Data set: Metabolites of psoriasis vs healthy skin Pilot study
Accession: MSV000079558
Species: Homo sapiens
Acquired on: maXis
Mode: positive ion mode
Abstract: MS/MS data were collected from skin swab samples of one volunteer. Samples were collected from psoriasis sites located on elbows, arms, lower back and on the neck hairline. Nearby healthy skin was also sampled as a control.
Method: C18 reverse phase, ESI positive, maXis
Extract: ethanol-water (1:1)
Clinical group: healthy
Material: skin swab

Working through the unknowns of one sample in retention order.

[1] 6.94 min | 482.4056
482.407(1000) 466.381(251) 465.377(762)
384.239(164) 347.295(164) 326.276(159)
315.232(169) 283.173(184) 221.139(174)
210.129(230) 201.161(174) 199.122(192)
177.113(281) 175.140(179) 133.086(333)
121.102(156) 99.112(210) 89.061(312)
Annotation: Ion formula C25H56NO7+; adduct and structure open. This scan alone may not settle the call.

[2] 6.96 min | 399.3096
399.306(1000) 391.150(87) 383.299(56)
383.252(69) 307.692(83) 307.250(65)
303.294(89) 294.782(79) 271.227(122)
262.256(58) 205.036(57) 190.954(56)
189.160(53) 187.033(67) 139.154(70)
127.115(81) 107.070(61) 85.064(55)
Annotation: By mass alone: 107.070 C4H11O3+.

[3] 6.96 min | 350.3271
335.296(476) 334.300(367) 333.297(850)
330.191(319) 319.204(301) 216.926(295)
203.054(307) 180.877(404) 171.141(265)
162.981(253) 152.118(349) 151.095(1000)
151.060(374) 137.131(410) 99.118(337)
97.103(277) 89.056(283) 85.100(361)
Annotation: Best ion formula, uncertain: C19H44NO4+. Some main peaks are unassigned, so the spectrum may be mixed.

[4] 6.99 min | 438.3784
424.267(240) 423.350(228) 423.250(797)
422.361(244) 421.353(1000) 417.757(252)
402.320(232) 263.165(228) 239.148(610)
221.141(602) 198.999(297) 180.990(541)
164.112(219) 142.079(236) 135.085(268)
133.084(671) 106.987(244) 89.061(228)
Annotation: Best ion formula, uncertain: C23H52NO6+. This scan alone may not settle the call. Some main peaks are unassigned, so the spectrum may be mixed.

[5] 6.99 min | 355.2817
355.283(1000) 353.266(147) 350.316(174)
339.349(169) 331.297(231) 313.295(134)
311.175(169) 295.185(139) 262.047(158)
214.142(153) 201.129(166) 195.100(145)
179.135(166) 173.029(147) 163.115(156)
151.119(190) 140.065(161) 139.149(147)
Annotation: Best ion formula, uncertain: C19H40NaO4+. Another ion of the same compound would help confirm this. Some main peaks are unassigned, so the spectrum may be mixed.

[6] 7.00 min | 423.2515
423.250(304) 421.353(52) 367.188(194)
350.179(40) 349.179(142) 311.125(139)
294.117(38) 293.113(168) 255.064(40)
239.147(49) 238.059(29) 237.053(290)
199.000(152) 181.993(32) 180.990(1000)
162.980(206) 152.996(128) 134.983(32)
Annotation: Tentatively dibutyl 2-dibutoxyphosphorylbutanedioate, CCCCOC(=O)CC(C(=O)OCCCC)P(=O)(OCCCC)OCCCC (C20H39O7P, [M+H]+). Another ion of the same compound would help confirm this. Confidence 0.55.
Peaks: 423.250 precursor; 367.188 C16H32O7P+ (C4H8 lost); 311.125 C12H24O7P+; 255.064 C8H16O7P+; 199.000 C4H8O7P+; 180.990 C4H6O6P+

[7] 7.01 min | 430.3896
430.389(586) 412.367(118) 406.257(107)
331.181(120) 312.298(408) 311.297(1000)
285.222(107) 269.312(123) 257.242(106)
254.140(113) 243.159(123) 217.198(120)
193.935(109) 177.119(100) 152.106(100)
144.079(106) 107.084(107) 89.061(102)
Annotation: Best ion formula, uncertain: C25H52NO4+. This scan alone may not settle the call.

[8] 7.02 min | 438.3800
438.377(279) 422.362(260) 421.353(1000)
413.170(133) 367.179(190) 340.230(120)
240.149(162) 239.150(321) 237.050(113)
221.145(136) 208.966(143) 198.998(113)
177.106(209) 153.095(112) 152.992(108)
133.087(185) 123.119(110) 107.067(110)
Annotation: Ion formula C23H52NO6+; adduct and structure open. This scan alone may not settle the call.

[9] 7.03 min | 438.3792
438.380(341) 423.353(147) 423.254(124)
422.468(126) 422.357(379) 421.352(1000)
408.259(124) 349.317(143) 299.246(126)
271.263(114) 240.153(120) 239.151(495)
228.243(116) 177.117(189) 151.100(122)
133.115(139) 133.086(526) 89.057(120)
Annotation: Best ion formula, uncertain: C23H52NO6+.

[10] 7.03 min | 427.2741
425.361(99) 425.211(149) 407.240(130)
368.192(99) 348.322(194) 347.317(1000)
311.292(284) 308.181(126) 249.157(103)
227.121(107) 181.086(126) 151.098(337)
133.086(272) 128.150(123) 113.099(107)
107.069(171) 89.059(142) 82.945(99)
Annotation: Neutral losses: SO3 to 347.317. By mass alone: 133.086 C6H13O3+. Possible markers: 133.086 (polyethylene glycol unit).

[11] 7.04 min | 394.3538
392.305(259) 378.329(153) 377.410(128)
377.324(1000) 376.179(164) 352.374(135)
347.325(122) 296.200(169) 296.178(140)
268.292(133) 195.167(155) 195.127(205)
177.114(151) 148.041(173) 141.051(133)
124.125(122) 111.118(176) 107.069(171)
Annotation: Best ion formula, uncertain: C21H48NO5+. This scan alone may not settle the call. Some main peaks are unassigned, so the spectrum may be mixed.

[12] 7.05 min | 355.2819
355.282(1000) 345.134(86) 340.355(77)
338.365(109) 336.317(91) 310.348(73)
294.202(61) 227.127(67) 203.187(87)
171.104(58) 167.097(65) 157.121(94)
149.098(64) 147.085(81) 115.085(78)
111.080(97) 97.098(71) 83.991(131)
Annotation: Best ion formula, uncertain: C19H40NaO4+. Another ion of the same compound would help confirm this.

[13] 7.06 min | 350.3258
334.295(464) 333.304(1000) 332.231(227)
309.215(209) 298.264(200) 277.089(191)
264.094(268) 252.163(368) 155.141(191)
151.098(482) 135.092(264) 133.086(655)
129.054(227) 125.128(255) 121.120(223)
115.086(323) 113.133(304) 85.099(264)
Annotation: Best ion formula, uncertain: C19H44NO4+. This scan alone may not settle the call.

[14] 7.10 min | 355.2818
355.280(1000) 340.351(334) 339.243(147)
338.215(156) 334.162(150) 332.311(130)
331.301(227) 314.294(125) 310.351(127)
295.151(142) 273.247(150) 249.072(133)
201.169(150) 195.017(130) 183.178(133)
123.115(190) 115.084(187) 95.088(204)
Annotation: Best ion formula, uncertain: C19H40NaO4+. Another ion of the same compound would help confirm this. Some main peaks are unassigned, so the spectrum may be mixed.

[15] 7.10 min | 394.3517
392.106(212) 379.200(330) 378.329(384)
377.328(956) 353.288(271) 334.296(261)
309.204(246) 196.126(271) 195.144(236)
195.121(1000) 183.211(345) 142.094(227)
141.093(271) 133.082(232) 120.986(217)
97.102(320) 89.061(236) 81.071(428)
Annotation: Best ion formula, uncertain: C21H48NO5+. This scan alone may not settle the call. Some main peaks are unassigned, so the spectrum may be mixed.

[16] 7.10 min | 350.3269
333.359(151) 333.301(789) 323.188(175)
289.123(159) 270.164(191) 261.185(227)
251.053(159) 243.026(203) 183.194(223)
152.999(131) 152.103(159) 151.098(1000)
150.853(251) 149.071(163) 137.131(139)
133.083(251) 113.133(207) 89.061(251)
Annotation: Best ion formula, uncertain: C19H44NO4+. Some main peaks are unassigned, so the spectrum may be mixed.

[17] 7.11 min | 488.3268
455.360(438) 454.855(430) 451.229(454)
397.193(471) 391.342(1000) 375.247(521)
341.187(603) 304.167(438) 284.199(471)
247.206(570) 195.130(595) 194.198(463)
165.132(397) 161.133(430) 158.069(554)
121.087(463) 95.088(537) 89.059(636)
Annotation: By mass alone: 89.059 C4H9O2+. Possible markers: 89.059 (polyethylene glycol unit).

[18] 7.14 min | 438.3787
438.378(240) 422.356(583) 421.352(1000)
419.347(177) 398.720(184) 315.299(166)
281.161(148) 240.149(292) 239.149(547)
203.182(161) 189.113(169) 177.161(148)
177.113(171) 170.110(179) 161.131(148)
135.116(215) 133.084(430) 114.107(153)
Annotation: Best ion formula, uncertain: C23H52NO6+. This scan alone may not settle the call. Some main peaks are unassigned, so the spectrum may be mixed.

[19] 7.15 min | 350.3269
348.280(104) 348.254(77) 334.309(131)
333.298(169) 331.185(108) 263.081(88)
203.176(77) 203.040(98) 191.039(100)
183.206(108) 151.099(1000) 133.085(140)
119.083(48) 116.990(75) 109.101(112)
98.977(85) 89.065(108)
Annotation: Best ion formula, uncertain: C19H44NO4+. This scan alone may not settle the call.

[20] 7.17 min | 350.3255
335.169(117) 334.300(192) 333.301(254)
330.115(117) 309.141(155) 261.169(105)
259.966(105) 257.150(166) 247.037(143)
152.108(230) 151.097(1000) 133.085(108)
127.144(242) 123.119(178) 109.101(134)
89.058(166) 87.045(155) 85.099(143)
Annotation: Best ion formula, uncertain: C19H44NO4+. This scan alone may not settle the call.

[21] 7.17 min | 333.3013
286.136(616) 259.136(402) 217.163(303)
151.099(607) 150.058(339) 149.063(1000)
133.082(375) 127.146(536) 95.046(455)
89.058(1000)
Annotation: Best ion formula, uncertain: C19H41O4+. This scan alone may not settle the call. Some main peaks are unassigned, so the spectrum may be mixed.

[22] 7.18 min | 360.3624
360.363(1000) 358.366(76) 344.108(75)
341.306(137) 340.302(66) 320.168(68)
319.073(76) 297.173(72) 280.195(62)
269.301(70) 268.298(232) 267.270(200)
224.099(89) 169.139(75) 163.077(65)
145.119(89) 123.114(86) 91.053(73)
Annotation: Best ion formula, uncertain: C25H46N+.

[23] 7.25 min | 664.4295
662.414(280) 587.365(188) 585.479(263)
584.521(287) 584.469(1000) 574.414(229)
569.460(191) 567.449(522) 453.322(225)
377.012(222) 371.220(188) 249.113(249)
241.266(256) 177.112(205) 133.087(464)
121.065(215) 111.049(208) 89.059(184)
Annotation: By mass alone: 121.065 C8H9O+, 89.059 C4H9O2+. Possible markers: 89.059 (polyethylene glycol unit).

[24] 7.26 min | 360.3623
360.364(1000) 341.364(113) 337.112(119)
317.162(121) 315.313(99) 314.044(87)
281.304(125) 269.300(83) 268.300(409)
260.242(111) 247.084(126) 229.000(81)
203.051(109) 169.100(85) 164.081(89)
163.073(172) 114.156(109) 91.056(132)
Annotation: Tentatively Cetalkonium, CCCCCCCCCCCCCCCC[N+](C)(C)Cc1ccccc1 or a related isomer (C25H46N, [M]+).

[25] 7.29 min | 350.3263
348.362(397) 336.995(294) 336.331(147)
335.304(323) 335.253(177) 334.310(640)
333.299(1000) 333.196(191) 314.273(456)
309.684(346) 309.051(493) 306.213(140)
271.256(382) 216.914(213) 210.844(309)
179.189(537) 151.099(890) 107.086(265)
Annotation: Tentatively 2-[2-(2-tridecoxyethoxy)ethoxy]ethanol, CCCCCCCCCCCCCOCCOCCOCCO or a related isomer (C19H40O4, [M+NH4]+). Some main peaks are unassigned, so the spectrum may be mixed.
